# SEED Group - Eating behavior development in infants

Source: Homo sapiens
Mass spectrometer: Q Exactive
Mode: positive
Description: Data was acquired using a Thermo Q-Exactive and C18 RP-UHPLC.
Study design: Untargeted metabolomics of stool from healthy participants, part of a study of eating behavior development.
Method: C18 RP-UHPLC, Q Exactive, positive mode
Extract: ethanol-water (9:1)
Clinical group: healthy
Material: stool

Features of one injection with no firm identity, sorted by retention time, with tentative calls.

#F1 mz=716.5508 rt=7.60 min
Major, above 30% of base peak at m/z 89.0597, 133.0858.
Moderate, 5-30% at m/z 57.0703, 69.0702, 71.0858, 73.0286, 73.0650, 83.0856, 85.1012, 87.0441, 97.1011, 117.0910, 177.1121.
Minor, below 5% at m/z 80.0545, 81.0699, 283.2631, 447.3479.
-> Tentatively CCCCCCCCCCCCCCOCCOCCOCCOCCOCCOCCOCCOCCOCCOCCOCCO or a related isomer (C36H74O12, [M+NH4]+).
Structure candidates for C36H74O12 [M+NH4]+, most likely first: CCCCCCCCCCCCCCOCCOCCOCCOCCOCCOCCOCCOCCOCCOCCOCCO, p=0.55 | not listed, p=0.45
Annotated peaks: 57.0703 = C4H9+ | 69.0702 = C5H9+ | 71.0858 = C5H11+ | 73.0286 = C3H5O2+ | 73.0650 = C4H9O+ | 81.0699 = C6H9+ | 83.0856 = C6H11+ | 85.1012 = C6H13+ | 87.0441 = C4H7O2+ | 89.0597 = C4H9O2+ | 97.1011 = C7H13+ | 117.0910 = C6H13O2+ | 177.1121 = C8H17O4+ | 283.2631 = C18H35O2+

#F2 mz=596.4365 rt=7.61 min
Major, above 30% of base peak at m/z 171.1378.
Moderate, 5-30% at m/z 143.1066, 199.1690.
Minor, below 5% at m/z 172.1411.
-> [M+NH4]+ of C30H58O10; best candidate, uncertain: CCCCCCCC(=O)OCCOCCOCCOCCOCCOCCOCCOC(=O)CCCCCCC.
Structure candidates for C30H58O10 [M+NH4]+, most likely first: CCCCCCCC(=O)OCCOCCOCCOCCOCCOCCOCCOC(=O)CCCCCCC, p=0.53 | CCCCCCCCCC(=O)OCCOCCOCCOCCOCCOCCOCCOC(=O)CCCCC, p=0.22 | CCCCCCCC(=O)OCCOCCOCCOCCOCCOCCOCCOC(=O)C(CC)CCCC, p=0.04 | not listed, p=0.21
Annotated peaks: 143.1066 = C8H15O2+ | 171.1378 = C10H19O2+ | 199.1690 = C12H23O2+

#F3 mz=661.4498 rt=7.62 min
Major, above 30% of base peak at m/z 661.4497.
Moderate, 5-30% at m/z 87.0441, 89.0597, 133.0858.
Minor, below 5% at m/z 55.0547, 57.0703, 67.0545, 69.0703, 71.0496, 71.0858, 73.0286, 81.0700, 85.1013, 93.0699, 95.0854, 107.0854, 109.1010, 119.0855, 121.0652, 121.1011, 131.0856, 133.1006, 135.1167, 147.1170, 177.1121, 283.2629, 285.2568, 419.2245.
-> C33H66NaO11+; most likely C33H66O11 as [M+Na]+. No structure assigned. This ion alone may not settle the call.
Annotated peaks: 55.0547 = C4H7+ | 57.0703 = C4H9+ | 67.0545 = C5H7+ | 69.0703 = C5H9+ | 71.0496 = C4H7O+ | 71.0858 = C5H11+ | 73.0286 = C3H5O2+ | 81.0700 = C6H9+ | 85.1013 = C6H13+ | 87.0441 = C4H7O2+ | 89.0597 = C4H9O2+ | 93.0699 = C7H9+ | 95.0854 = C7H11+ | 107.0854 = C8H11+ | 109.1010 = C8H13+ | 119.0855 = C9H11+ | 121.0652 = C8H9O+ | 121.1011 = C9H13+ | 131.0856 = C10H11+ | 135.1167 = C10H15+ | 147.1170 = C11H15+ | 177.1121 = C8H17O4+ | 283.2629 = C18H35O2+ | 419.2245 = C18H36NaO9+ | 661.4497 = precursor

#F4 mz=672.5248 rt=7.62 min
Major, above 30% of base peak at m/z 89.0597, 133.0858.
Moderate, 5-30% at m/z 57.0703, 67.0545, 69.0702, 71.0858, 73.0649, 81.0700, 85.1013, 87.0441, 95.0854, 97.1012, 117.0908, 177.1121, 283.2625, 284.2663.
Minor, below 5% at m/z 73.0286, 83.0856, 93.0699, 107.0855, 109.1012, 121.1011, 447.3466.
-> Tentatively CCCCCCCCCCCCCCOCCOCCOCCOCCOCCOCCOCCOCCOCCOCCO or a related isomer (C34H70O11, [M+NH4]+). Class: Organooxygen compounds.
Structure candidates for C34H70O11 [M+NH4]+, most likely first: CCCCCCCCCCCCCCOCCOCCOCCOCCOCCOCCOCCOCCOCCOCCO, p=0.57 | not listed, p=0.43
Annotated peaks: 57.0703 = C4H9+ | 67.0545 = C5H7+ | 69.0702 = C5H9+ | 71.0858 = C5H11+ | 73.0286 = C3H5O2+ | 73.0649 = C4H9O+ | 81.0700 = C6H9+ | 83.0856 = C6H11+ | 85.1013 = C6H13+ | 87.0441 = C4H7O2+ | 89.0597 = C4H9O2+ | 93.0699 = C7H9+ | 95.0854 = C7H11+ | 97.1012 = C7H13+ | 107.0855 = C8H11+ | 109.1012 = C8H13+ | 117.0908 = C6H13O2+ | 121.1011 = C9H13+ | 177.1121 = C8H17O4+ | 283.2625 = C18H35O2+

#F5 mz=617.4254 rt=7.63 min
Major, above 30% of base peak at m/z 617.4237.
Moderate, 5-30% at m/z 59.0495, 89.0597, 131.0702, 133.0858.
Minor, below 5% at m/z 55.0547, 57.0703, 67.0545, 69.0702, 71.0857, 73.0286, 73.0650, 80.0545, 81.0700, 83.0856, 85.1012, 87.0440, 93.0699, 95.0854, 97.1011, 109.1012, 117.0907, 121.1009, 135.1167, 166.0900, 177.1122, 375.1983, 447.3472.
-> C31H62NaO10+; most likely C31H62O10 as [M+Na]+. No structure assigned. This ion alone may not settle the call.
Annotated peaks: 55.0547 = C4H7+ | 57.0703 = C4H9+ | 59.0495 = C3H7O+ | 67.0545 = C5H7+ | 69.0702 = C5H9+ | 71.0857 = C5H11+ | 73.0286 = C3H5O2+ | 73.0650 = C4H9O+ | 81.0700 = C6H9+ | 83.0856 = C6H11+ | 85.1012 = C6H13+ | 87.0440 = C4H7O2+ | 89.0597 = C4H9O2+ | 93.0699 = C7H9+ | 95.0854 = C7H11+ | 97.1011 = C7H13+ | 109.1012 = C8H13+ | 117.0907 = C6H13O2+ | 121.1009 = C9H13+ | 131.0702 = C6H11O3+ | 135.1167 = C10H15+ | 177.1122 = C8H17O4+ | 375.1983 = C16H32NaO8+ | 447.3472 = C28H47O4+ loss of C3H15NaO6 | 617.4237 = precursor

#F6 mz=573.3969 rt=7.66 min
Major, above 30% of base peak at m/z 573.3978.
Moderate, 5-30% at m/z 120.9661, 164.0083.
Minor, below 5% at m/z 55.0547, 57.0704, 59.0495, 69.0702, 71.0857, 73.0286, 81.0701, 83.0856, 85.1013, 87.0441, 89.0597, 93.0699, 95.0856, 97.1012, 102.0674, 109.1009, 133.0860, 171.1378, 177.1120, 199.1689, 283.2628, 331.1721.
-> C29H58NaO9+; most likely C29H58O9 as [M+Na]+. No structure assigned. This ion alone may not settle the call.
Annotated peaks: 55.0547 = C4H7+ | 57.0704 = C4H9+ | 59.0495 = C3H7O+ | 69.0702 = C5H9+ | 71.0857 = C5H11+ | 73.0286 = C3H5O2+ | 81.0701 = C6H9+ | 83.0856 = C6H11+ | 85.1013 = C6H13+ | 87.0441 = C4H7O2+ | 89.0597 = C4H9O2+ | 93.0699 = C7H9+ | 95.0856 = C7H11+ | 97.1012 = C7H13+ | 109.1009 = C8H13+ | 171.1378 = C10H19O2+ | 177.1120 = C8H17O4+ | 199.1689 = C12H23O2+ | 283.2628 = C18H35O2+ | 331.1721 = C14H28NaO7+ | 573.3978 = precursor

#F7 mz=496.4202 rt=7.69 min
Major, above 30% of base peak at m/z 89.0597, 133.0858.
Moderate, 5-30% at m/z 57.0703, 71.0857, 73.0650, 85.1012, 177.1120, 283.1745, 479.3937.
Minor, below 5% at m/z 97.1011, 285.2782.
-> Tentatively 3,6,9,12,15,18-Hexaoxadotriacontan-1-ol, CCCCCCCCCCCCCCOCCOCCOCCOCCOCCOCCO or a related isomer (C26H54O7, [M+NH4]+). Class: Organooxygen compounds.
Structure candidates for C26H54O7 [M+NH4]+, most likely first: 3,6,9,12,15,18-Hexaoxadotriacontan-1-ol, CCCCCCCCCCCCCCOCCOCCOCCOCCOCCOCCO, p=0.58 | not listed, p=0.42
Annotated peaks: 57.0703 = C4H9+ | 71.0857 = C5H11+ | 73.0650 = C4H9O+ | 85.1012 = C6H13+ | 97.1011 = C7H13+ | 283.1745 = C12H27O7+ | 479.3937 = C26H55O7+ loss of NH3

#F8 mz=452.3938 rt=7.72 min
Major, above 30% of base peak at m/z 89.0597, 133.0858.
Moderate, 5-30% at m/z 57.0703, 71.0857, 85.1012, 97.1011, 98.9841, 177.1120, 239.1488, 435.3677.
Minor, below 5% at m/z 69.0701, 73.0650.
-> Tentatively CCCCCCCCCCCCCCOCCOCCOCCOCCOCCO or a related isomer (C24H50O6, [M+NH4]+).
Structure candidates for C24H50O6 [M+NH4]+, most likely first: CCCCCCCCCCCCCCOCCOCCOCCOCCOCCO, p=0.55 | not listed, p=0.45
Annotated peaks: 57.0703 = C4H9+ | 69.0701 = C5H9+ | 71.0857 = C5H11+ | 73.0650 = C4H9O+ | 85.1012 = C6H13+ | 97.1011 = C7H13+ | 239.1488 = C10H23O6+ | 435.3677 = C24H51O6+ loss of NH3

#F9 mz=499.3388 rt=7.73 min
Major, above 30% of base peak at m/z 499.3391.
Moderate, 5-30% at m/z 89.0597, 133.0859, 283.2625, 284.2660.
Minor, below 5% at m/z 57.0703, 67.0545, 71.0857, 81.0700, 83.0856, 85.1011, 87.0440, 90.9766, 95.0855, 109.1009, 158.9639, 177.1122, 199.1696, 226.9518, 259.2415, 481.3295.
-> Ion formula probably C29H48NaO5+. The call may need more than this one scan.
Structure candidates for C29H48O5 [M+Na]+, most likely first: CC1=C(C)C(=O)C(CCC(C)(O)CCCC(C)CCCC(C)CCCC(C)C(=O)O)=C(C)C1=O, p=0.12 | Cc1c(C)c2c(c(C)c1O)CCC(C)(CCCC(C)CCCC(C)(O)CCCC(C)C(=O)O)O2 (in silico), p=0.05 | not listed, p=0.83
Annotated peaks: 57.0703 = C4H9+ | 67.0545 = C5H7+ | 71.0857 = C5H11+ | 81.0700 = C6H9+ | 83.0856 = C6H11+ | 85.1011 = C6H13+ | 87.0440 = C4H7O2+ | 95.0855 = C7H11+ | 109.1009 = C8H13+ | 199.1696 = C12H23O2+ | 259.2415 = C19H31+ | 283.2625 = C18H35O2+ | 481.3295 = C29H46NaO4+ loss of H2O | 499.3391 = precursor

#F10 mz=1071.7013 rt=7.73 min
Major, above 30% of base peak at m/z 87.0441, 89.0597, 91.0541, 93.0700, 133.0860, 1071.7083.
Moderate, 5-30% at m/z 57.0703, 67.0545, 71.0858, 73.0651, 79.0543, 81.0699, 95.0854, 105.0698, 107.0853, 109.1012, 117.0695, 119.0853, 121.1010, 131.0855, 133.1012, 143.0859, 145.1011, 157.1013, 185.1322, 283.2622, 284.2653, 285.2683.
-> C52H104NaO20+; most likely C52H104O20 as [M+Na]+. No structure assigned. This ion alone may not settle the call.
Annotated peaks: 57.0703 = C4H9+ | 67.0545 = C5H7+ | 71.0858 = C5H11+ | 73.0651 = C4H9O+ | 79.0543 = C6H7+ | 81.0699 = C6H9+ | 87.0441 = C4H7O2+ | 89.0597 = C4H9O2+ | 91.0541 = C7H7+ | 93.0700 = C7H9+ | 95.0854 = C7H11+ | 105.0698 = C8H9+ | 107.0853 = C8H11+ | 109.1012 = C8H13+ | 117.0695 = C9H9+ | 119.0853 = C9H11+ | 121.1010 = C9H13+ | 131.0855 = C10H11+ | 143.0859 = C11H11+ | 145.1011 = C11H13+ | 157.1013 = C12H13+ | 185.1322 = C14H17+ | 283.2622 = C18H35O2+ | 1071.7083 = precursor

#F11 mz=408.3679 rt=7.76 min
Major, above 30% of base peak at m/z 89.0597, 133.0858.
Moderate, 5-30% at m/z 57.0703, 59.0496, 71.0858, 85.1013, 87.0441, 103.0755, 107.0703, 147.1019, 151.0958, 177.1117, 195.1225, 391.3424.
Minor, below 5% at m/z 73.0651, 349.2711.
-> Tentatively 2-[2-[2-(2-tetradecoxyethoxy)ethoxy]ethoxy]ethanol, CCCCCCCCCCCCCCOCCOCCOCCOCCO or a related isomer (C22H46O5, [M+NH4]+). Class: Organooxygen compounds.
Structure candidates for C22H46O5 [M+NH4]+, most likely first: 2-[2-[2-(2-tetradecoxyethoxy)ethoxy]ethoxy]ethanol, CCCCCCCCCCCCCCOCCOCCOCCOCCO, p=0.68 | not listed, p=0.32
Annotated peaks: 57.0703 = C4H9+ | 59.0496 = C3H7O+ | 71.0858 = C5H11+ | 73.0651 = C4H9O+ | 85.1013 = C6H13+ | 87.0441 = C4H7O2+ | 103.0755 = C5H11O2+ | 107.0703 = C4H11O3+ | 147.1019 = C7H15O3+ | 151.0958 = C6H15O4+ | 195.1225 = C8H19O5+ | 391.3424 = C22H47O5+ loss of NH3

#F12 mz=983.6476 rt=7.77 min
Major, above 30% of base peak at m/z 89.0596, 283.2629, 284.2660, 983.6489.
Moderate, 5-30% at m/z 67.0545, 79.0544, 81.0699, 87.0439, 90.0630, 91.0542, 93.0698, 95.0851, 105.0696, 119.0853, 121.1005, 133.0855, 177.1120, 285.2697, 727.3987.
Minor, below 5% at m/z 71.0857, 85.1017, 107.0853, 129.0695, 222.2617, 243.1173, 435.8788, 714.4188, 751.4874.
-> Ion formula probably C48H96NaO18+. This ion alone may not settle the call.
Annotated peaks: 67.0545 = C5H7+ | 71.0857 = C5H11+ | 79.0544 = C6H7+ | 81.0699 = C6H9+ | 85.1017 = C6H13+ | 87.0439 = C4H7O2+ | 89.0596 = C4H9O2+ | 91.0542 = C7H7+ | 93.0698 = C7H9+ | 95.0851 = C7H11+ | 105.0696 = C8H9+ | 107.0853 = C8H11+ | 119.0853 = C9H11+ | 121.1005 = C9H13+ | 129.0695 = C10H9+ | 177.1120 = C8H17O4+ | 243.1173 = C19H15+ | 283.2629 = C18H35O2+ | 983.6489 = precursor

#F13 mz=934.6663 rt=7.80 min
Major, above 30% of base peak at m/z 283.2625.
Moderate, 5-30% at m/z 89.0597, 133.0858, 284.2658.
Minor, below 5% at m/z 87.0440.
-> Likely CCCCCCCCCCCCCCCC(=O)OCCOCCOCCOCCOCCOCCOCCOCCOCCOCCOCCOCCOCCOCCOCCO or a close isomer (C46H92O17, [M+NH4]+). Class: Fatty Acyls.
Structure candidates for C46H92O17 [M+NH4]+, most likely first: CCCCCCCCCCCCCCCC(=O)OCCOCCOCCOCCOCCOCCOCCOCCOCCOCCOCCOCCOCCOCCOCCO, p=0.71 | not listed, p=0.29
Annotated peaks: 87.0440 = C4H7O2+ | 89.0597 = C4H9O2+ | 283.2625 = C18H35O2+

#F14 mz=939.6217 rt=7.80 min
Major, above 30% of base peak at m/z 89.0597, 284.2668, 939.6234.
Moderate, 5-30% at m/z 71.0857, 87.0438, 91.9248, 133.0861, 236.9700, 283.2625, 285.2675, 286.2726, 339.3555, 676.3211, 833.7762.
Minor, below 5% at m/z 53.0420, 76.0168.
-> Ion formula C46H92NaO17+; adduct and structure open. This ion alone may not settle the call.

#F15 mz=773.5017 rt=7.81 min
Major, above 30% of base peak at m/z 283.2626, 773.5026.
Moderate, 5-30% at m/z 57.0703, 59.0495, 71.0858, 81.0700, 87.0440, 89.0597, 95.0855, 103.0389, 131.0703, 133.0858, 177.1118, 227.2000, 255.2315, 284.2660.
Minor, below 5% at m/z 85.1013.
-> C39H74NaO13+; most likely C39H74O13 as [M+Na]+. No structure assigned. This ion alone may not settle the call.
Annotated peaks: 57.0703 = C4H9+ | 59.0495 = C3H7O+ | 71.0858 = C5H11+ | 81.0700 = C6H9+ | 85.1013 = C6H13+ | 87.0440 = C4H7O2+ | 89.0597 = C4H9O2+ | 95.0855 = C7H11+ | 103.0389 = C4H7O3+ | 131.0703 = C6H11O3+ | 177.1118 = C8H17O4+ | 227.2000 = C14H27O2+ | 255.2315 = C16H31O2+ | 283.2626 = C18H35O2+ | 773.5026 = precursor
